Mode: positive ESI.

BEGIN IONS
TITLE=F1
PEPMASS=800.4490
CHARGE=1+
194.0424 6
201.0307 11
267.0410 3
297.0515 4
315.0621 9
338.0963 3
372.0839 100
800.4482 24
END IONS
Best ion formula, uncertain: C41H67N3NaO9S+. (p = 0.50). Eluted at 648 s.
Candidates for C41H67N3O9S [M+Na]+, with the chance of each: 14% CC(=O)NC(CCC(=O)NC(CSCc1c(O)c(C)c(C)c2c1CCC(C)(CCCC(C)CCCC(C)CCCC(C)C)O2)C(=O)NCC(=O)O)C(=O)O (in silico) | 86% not listed
Fragment ions: 194.0424 C7H9NNaO4+ | 800.4482 C41H67N3NaO9S+ precursor

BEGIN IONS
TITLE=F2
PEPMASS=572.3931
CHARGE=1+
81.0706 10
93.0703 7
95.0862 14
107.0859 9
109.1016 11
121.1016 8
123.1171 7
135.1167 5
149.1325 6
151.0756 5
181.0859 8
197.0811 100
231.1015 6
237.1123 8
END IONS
C34H54NO6+; most likely C34H50O6 as [M+NH4]+. No structure assigned. (p = 0.84). Eluted at 645 s.
Fragment ions: 81.0706 C6H9+ | 93.0703 C7H9+ | 95.0862 C7H11+ | 107.0859 C8H11+ | 109.1016 C8H13+ | 121.1016 C9H13+ | 123.1171 C9H15+ | 135.1167 C10H15+ | 149.1325 C11H17+ | 151.0756 C9H11O2+ | 181.0859 C10H13O3+ | 197.0811 C10H13O4+ | 231.1015 C14H15O3+ | 237.1123 C13H17O4+

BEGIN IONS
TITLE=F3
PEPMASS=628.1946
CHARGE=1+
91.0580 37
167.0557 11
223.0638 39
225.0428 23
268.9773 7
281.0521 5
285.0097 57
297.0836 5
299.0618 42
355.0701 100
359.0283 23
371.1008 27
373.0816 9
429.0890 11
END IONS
Likely siloxane background ion. (p = 0.95). Eluted at 649 s.

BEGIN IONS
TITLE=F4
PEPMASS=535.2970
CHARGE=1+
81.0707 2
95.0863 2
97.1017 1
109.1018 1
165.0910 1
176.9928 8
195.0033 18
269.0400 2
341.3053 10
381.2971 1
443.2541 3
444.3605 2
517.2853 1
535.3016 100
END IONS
Low-mass fragments fit 109.1018 C8H13+, 95.0863 C7H11+, 81.0707 C6H9+. Eluted at 627 s.

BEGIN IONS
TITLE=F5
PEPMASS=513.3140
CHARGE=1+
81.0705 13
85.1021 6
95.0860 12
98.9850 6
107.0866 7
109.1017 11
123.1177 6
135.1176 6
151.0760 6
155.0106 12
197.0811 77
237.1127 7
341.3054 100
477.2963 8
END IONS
Low-mass fragments fit 151.0760 C9H11O2+, 135.1176 C10H15+, 123.1177 C9H15+, 109.1017 C8H13+, 95.0860 C7H11+, 85.1021 C6H13+, 81.0705 C6H9+. Eluted at 629 s.

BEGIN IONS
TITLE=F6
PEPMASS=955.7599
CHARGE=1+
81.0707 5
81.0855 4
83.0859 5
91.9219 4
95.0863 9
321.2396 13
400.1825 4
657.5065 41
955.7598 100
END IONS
Best ion formula, uncertain: C57H104NaO9+. Eluted at 633 s.
Fragment ions: 81.0707 C6H9+ | 83.0859 C6H11+ | 95.0863 C7H11+ | 321.2396 C18H34NaO3+ | 657.5065 C39H70NaO6+ | 955.7598 C57H104NaO9+ precursor

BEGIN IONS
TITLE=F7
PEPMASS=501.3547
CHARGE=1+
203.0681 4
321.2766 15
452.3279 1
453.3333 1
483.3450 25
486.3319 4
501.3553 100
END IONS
C29H50NaO5+; most likely C29H50O5 as [M+Na]+. No structure assigned. Likely class: Prenol lipids. (p = 0.86). Eluted at 627 s.
Fragment ions: 203.0681 C10H12NaO3+ | 321.2766 C19H38NaO2+ loss of C10H12O3 | 483.3450 C29H48NaO4+ loss of H2O | 486.3319 C28H47NaO5+• | 501.3553 C29H50NaO5+ precursor

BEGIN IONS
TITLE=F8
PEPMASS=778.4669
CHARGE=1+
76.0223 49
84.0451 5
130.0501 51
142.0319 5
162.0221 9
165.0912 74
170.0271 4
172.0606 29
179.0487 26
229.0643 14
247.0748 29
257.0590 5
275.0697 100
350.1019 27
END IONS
Best ion formula, uncertain: C41H68N3O9S+. (p = 0.59). Eluted at 648 s.
Fragment ions: 76.0223 C2H6NS+ | 84.0451 C4H6NO+ | 130.0501 C5H8NO3+ | 142.0319 C6H8NOS+ | 162.0221 C5H8NO3S+ | 165.0912 C10H13O2+ | 170.0271 C7H8NO2S+ | 172.0606 C7H10NO4+ | 229.0643 C9H13N2O3S+

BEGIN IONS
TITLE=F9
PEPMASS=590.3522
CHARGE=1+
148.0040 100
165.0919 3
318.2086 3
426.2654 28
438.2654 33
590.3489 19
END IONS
C31H53NNaO6S+; most likely C31H53NO6S as [M+Na]+. No structure assigned. Likely class: Prenol lipids. (p = 0.83). Eluted at 606 s.
Candidates for C31H53NO6S [M+Na]+, with the chance of each: 15% Cc1c(C)c2c(c(C)c1O)CCC(C)(CCCC(C)CCCC(C)CCCC(C)C(=O)NCCS(=O)(=O)O)O2 (in silico) | 85% not listed
Fragment ions: 426.2654 C21H41NNaO4S+ loss of C10H12O2 | 438.2654 C22H41NNaO4S+ loss of C9H12O2 | 590.3489 C31H53NNaO6S+ precursor

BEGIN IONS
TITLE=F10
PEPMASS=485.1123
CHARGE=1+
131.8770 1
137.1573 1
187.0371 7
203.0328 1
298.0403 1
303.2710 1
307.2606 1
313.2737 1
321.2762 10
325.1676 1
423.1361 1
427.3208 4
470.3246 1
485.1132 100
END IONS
Composition C23H21F3N2NaO3S+; not identified further. Another ion of the same compound would help confirm this. Eluted at 616 s.

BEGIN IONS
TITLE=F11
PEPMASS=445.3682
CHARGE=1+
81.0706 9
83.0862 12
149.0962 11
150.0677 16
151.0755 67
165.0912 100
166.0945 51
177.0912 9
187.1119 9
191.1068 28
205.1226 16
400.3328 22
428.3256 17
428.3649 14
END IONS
C29H49O3+; most likely C29H48O3 as [M+H]+. No structure assigned. Likely class: Prenol lipids. (p = 0.71). Eluted at 634 s.
Fragment ions: 81.0706 C6H9+ | 83.0862 C6H11+ | 149.0962 C10H13O+ | 150.0677 C9H10O2+• | 151.0755 C9H11O2+ | 165.0912 C10H13O2+ | 177.0912 C11H13O2+ | 187.1119 C13H15O+ | 191.1068 C12H15O2+ | 205.1226 C13H17O2+ | 428.3649 C29H48O2+•

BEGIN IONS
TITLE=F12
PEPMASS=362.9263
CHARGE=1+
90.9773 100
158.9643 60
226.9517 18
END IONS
Reads as salt cluster ion (C5H5O10Na6+). (p = 0.94). Eluted at 620 s.

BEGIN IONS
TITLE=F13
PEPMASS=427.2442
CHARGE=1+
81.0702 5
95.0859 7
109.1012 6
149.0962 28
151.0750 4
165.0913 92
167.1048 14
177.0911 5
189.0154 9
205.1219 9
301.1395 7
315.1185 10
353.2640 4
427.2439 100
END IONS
Low-mass fragments fit 149.0962 C10H13O+, 109.1012 C8H13+, 95.0859 C7H11+, 81.0702 C6H9+. Eluted at 623 s.

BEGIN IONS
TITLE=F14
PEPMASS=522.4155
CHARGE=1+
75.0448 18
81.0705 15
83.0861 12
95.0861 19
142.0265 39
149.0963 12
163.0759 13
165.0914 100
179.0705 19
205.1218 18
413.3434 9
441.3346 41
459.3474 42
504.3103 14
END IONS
C31H56NO5+; most likely C31H52O5 as [M+NH4]+. No structure assigned. Likely class: Prenol lipids. (p = 0.87). Eluted at 629 s.
Fragment ions: 75.0448 C3H7O2+ | 81.0705 C6H9+ | 83.0861 C6H11+ | 95.0861 C7H11+ | 142.0265 C6H6O4+• | 149.0963 C10H13O+ | 163.0759 C10H11O2+ | 165.0914 C10H13O2+ | 179.0705 C10H11O3+ | 413.3434 C28H45O2+ loss of C3H11NO3 | 459.3474 C29H47O4+ loss of C2H9NO

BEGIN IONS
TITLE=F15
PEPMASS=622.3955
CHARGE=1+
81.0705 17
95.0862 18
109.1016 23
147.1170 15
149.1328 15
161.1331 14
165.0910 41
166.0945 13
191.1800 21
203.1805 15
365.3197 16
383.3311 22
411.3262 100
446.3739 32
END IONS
Low-mass fragments fit 161.1331 C12H17+, 149.1328 C11H17+, 147.1170 C11H15+, 109.1016 C8H13+, 95.0862 C7H11+, 81.0705 C6H9+. Eluted at 613 s.

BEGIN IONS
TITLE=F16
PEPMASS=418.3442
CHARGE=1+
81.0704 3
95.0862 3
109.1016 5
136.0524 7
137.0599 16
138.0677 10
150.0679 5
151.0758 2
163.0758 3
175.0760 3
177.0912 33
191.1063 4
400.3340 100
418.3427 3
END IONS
Precursor loses H2O to 400.3340. Tentative formulas, best first: C25H44N3O2+ (100% of fragment height). The first would be C25H43N3O2 as [M+H]+. Assuming C25H44N3O2+: main product ions: 400.3340 C25H42N3O+, 177.0912 C11H13O2+, 137.0599 C8H9O2+, 109.1016 C8H13+. Eluted at 638 s.

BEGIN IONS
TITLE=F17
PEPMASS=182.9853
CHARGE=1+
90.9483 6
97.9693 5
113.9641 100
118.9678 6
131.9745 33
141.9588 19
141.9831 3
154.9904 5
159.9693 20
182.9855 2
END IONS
Likely inorganic or metal-containing ion. (p = 0.80). Eluted at 611 s.

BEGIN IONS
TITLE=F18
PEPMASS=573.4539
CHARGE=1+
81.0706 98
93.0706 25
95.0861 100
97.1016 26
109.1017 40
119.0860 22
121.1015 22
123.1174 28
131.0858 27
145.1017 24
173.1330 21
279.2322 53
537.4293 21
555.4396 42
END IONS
Best ion formula, uncertain: C36H61O5+. This scan alone may not settle the call. (p = 0.51). Eluted at 647 s.
Fragment ions: 81.0706 C6H9+ | 93.0706 C7H9+ | 95.0861 C7H11+ | 97.1016 C7H13+ | 109.1017 C8H13+ | 119.0860 C9H11+ | 121.1015 C9H13+ | 123.1174 C9H15+ | 131.0858 C10H11+ | 145.1017 C11H13+ | 173.1330 C13H17+ | 279.2322 C18H31O2+

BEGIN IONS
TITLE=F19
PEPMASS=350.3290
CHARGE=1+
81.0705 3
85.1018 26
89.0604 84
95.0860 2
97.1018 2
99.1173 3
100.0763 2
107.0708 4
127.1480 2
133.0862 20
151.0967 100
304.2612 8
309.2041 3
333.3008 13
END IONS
Low-mass fragments fit 133.0862 C6H13O3+, 89.0604 C4H9O2+, 85.1018 C6H13+. Possible markers: 133.0862 (polyethylene glycol unit), 89.0604 (polyethylene glycol unit). Eluted at 610 s.

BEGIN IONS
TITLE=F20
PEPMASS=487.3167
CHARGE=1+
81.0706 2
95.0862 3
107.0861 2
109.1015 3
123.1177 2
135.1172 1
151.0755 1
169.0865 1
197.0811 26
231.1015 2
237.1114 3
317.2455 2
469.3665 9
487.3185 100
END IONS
Low-mass fragments fit 135.1172 C10H15+, 123.1177 C9H15+, 109.1015 C8H13+, 107.0861 C8H11+, 95.0862 C7H11+, 81.0706 C6H9+. Eluted at 621 s.

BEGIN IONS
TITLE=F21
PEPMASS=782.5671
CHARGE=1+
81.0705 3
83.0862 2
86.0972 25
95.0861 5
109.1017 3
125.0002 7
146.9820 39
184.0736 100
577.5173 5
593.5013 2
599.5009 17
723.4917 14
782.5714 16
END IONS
Best ion formula, uncertain: C42H82NNaO8P+. (p = 0.64). Eluted at 626 s.
Fragment ions: 86.0972 C5H12N+ | 95.0861 C7H11+ | 146.9820 C2H5NaO4P+ | 577.5173 C35H70NaO4+ | 599.5009 C37H68NaO4+ loss of C5H14NO4P | 782.5714 C42H82NNaO8P+ precursor

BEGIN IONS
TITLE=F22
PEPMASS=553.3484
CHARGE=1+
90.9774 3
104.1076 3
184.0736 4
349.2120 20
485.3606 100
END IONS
Tentative formulas, best first: C29H49N2O8+ (82% of fragment height). Eluted at 628 s.

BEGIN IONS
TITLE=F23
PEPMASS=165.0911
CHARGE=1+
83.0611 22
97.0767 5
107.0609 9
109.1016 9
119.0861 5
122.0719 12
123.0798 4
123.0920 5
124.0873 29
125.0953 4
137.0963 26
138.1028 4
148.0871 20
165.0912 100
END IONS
Composition C10H13O2+; not identified further. This scan alone may not settle the call. Eluted at 632 s.

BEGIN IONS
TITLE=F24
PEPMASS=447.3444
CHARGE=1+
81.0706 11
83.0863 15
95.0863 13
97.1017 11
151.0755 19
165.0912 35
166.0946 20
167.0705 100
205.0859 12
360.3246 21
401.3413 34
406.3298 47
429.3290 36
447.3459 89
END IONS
Low-mass fragments fit 97.1017 C7H13+, 95.0863 C7H11+, 83.0863 C6H11+, 81.0706 C6H9+. Eluted at 643 s.

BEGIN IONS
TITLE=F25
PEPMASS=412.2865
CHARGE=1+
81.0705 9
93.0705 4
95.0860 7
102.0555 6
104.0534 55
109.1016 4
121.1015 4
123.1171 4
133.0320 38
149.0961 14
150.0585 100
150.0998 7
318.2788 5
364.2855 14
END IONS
A weak lead: FA 18:2 amide of methionine, C23H41NO3S, [M+H]+. (p = 0.67). Eluted at 617 s.
Fragment ions: 81.0705 C6H9+ | 95.0860 C7H11+ | 102.0555 C4H8NO2+ | 104.0534 C4H10NS+ | 109.1016 C8H13+ | 133.0320 C5H9O2S+ | 149.0961 C10H13O+ | 150.0585 C5H12NO2S+ | 318.2788 C21H36NO+ loss of C2H6O2S | 364.2855 C22H38NO3+ loss of CH4S

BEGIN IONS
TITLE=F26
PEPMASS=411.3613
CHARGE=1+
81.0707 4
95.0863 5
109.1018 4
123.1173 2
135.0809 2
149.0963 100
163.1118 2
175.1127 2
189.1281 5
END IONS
C29H47O+; most likely C29H46O as [M+H]+. No structure assigned. Likely class: Prenol lipids. (p = 0.81). Eluted at 615 s.
Candidates for C29H46O [M+H]+, with the chance of each: 13% CC(C)=CCCC(C)CCCC(C)=CCCC1(C)CCc2cc(C)c(C)c(C)c2O1 | 7% CC(C)=CCCC(C)=CCCC(C)CCCC1(C)CCc2c(C)cc(C)c(C)c2O1 (in silico) | 80% not listed
Fragment ions: 81.0707 C6H9+ | 95.0863 C7H11+ | 109.1018 C8H13+ | 149.0963 C10H13O+ | 189.1281 C13H17O+

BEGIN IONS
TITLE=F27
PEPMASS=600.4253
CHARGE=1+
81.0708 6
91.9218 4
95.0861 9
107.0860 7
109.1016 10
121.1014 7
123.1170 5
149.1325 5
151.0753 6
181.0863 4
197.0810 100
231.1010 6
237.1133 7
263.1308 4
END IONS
Best ion formula, uncertain: C36H58NO6+. (p = 0.69). Eluted at 644 s.
Fragment ions: 81.0708 C6H9+ | 95.0861 C7H11+ | 107.0860 C8H11+ | 109.1016 C8H13+ | 121.1014 C9H13+ | 123.1170 C9H15+ | 149.1325 C11H17+ | 151.0753 C9H11O2+ | 197.0810 C10H13O4+ | 237.1133 C13H17O4+

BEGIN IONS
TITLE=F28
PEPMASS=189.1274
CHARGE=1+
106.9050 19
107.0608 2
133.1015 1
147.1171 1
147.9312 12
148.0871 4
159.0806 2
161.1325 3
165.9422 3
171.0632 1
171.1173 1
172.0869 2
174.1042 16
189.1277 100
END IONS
Best ion formula, uncertain: C13H17O+. This spectrum alone may not be enough to confirm it. Eluted at 625 s.

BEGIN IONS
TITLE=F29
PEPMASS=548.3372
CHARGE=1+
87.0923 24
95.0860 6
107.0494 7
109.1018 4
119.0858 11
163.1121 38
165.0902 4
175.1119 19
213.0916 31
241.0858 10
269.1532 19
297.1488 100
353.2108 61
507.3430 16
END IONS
Low-mass fragments fit 163.1121 C11H15O+, 119.0858 C9H11+, 107.0494 C7H7O+, 95.0860 C7H11+, 87.0923 C4H11N2+. Eluted at 630 s.

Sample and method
Organism: Mus musculus
MS platform: Q Exactive
Run details: extract: methanol-water (4:1); method: C18 reverse phase, positive ESI, Q Exactive; treatment: iron-deficient diet; health: healthy; time: day 75; material: feces
Project: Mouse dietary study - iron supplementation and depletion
